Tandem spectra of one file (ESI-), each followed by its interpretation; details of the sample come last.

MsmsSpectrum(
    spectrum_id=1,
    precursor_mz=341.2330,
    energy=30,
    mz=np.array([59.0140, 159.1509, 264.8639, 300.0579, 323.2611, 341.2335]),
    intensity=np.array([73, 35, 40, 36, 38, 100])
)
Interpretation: Ion formula probably C19H33O5-. The spectrum may be mixed. It comes off at 5.5 min.

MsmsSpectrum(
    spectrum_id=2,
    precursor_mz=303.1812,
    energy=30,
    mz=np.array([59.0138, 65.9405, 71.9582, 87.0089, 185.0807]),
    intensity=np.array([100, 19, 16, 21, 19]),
    label=["C2H3O2-", "", "", "C3H3O3-", ""]
)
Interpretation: Ion formula probably C15H27O6-. The spectrum may be mixed. It comes off at 5.5 min.

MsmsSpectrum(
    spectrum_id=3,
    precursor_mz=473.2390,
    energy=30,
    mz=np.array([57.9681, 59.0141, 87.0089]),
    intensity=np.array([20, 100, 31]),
    label=["", "C2H3O2-", "C3H3O3-"]
)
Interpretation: Ion formula probably C23H37O10-. A better scan would help confirm this. The spectrum may be mixed. It comes off at 5.5 min.

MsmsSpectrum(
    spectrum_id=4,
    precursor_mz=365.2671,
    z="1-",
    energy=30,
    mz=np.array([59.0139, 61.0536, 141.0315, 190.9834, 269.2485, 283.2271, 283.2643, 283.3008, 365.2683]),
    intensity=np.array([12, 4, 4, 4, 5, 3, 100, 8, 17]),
    label=["C2H3O2-", "", "", "", "C17H33O2- (loss of C3H5NaO2)", "", "C18H35O2- (loss of C2H3NaO2)", "", "C20H38NaO4- (precursor)"]
)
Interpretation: Ion formula probably C20H38NaO4-. This ion alone may not settle the call. It comes off at 5.5 min.

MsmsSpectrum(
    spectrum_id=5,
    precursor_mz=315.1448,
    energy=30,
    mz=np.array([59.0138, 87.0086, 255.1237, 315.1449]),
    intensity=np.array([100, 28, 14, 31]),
    label=["C2H3O2-", "C3H3O3-", "C13H19O5- (loss of C2H4O2)", "C15H23O7- (precursor)"]
)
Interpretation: Ion formula probably C15H23O7-. A better scan would help confirm this. It comes off at 5.5 min.

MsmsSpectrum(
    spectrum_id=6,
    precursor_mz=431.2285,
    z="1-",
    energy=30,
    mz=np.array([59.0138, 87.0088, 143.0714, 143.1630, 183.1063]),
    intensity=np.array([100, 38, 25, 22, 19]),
    label=["C2H3O2-", "C3H3O3-", "C7H11O3-", "", ""]
)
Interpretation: The ion is C21H35O9-. A better scan would help confirm this. The spectrum may be mixed. It comes off at 5.5 min.

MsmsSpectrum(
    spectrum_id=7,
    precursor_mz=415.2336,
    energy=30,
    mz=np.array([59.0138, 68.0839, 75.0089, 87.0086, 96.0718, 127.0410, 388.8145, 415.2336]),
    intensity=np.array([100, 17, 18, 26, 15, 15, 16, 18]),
    label=["C2H3O2-", "", "C2H3O3-", "C3H3O3-", "", "C6H7O3-", "", "C21H35O8- (precursor)"]
)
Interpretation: The ion is C21H35O8-. A better scan would help confirm this. The spectrum may be mixed. It comes off at 5.5 min.

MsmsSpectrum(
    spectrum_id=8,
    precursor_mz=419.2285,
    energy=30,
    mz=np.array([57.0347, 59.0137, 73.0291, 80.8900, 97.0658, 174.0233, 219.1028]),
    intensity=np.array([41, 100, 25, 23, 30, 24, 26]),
    label=["C3H5O-", "C2H3O2-", "C3H5O2-", "", "C6H9O-", "", "C13H15O3-"]
)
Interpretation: Ion formula probably C20H35O9-. The spectrum may be mixed. It comes off at 5.5 min.

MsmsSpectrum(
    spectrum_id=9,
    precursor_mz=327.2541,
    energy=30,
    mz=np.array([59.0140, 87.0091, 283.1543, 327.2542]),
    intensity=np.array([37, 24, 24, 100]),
    label=["C2H3O2-", "C3H3O3-", "", "C19H35O4- (precursor)"]
)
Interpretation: Ion formula probably C19H35O4-. A better scan would help confirm this. The spectrum may be mixed. It comes off at 5.5 min.

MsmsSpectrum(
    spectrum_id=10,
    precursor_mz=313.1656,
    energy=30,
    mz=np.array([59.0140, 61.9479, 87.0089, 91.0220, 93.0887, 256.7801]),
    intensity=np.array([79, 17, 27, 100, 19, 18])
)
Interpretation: Ion formula probably C16H25O6-. A better scan would help confirm this. The spectrum may be mixed. It comes off at 5.5 min.

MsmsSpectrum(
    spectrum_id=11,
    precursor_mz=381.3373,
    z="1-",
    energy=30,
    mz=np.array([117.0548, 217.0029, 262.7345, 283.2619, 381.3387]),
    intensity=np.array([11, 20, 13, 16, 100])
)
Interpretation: Ion formula probably C24H45O3-. A better scan would help confirm this. The spectrum may be mixed. It comes off at 5.5 min.

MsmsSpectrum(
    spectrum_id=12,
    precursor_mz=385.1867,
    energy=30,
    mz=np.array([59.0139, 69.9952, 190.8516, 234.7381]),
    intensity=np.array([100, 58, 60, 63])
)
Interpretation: Ion formula probably C19H29O8-. A better scan would help confirm this. The spectrum may be mixed. It comes off at 5.5 min.

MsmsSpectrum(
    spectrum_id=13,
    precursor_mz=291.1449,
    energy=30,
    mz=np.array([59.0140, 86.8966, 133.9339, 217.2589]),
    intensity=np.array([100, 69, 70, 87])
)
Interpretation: The ion is C13H23O7-. This ion alone may not settle the call. Some main peaks are unassigned, so the spectrum may be mixed. It comes off at 5.5 min.

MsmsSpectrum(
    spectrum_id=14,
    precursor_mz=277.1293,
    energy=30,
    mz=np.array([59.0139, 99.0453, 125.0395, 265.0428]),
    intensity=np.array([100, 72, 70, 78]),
    label=["C2H3O2-", "C5H7O2-", "", ""]
)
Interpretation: The ion is C12H21O7-. A better scan would help confirm this. The spectrum may be mixed. It comes off at 5.5 min.

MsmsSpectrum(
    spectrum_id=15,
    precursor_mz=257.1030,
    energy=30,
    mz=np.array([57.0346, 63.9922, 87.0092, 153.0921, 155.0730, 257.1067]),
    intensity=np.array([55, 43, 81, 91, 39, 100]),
    label=["C3H5O-", "", "C3H3O3-", "C9H13O2-", "", ""]
)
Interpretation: Ion formula probably C12H17O6-. The spectrum may be mixed. It comes off at 5.5 min.

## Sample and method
Sample origin: Caenorhabditis elegans
Acquired on: Thermo Orbitrap ID-X Tribrid
Medium: NGM plates with OP50, 51 mM NaCl
Material: whole worms (day 1 adults)
Genotype: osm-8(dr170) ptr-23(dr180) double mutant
Method: negative mode lipidomics, C18
Time: day 1 adult
Sample: sample source: C.Elegans tissue
Project: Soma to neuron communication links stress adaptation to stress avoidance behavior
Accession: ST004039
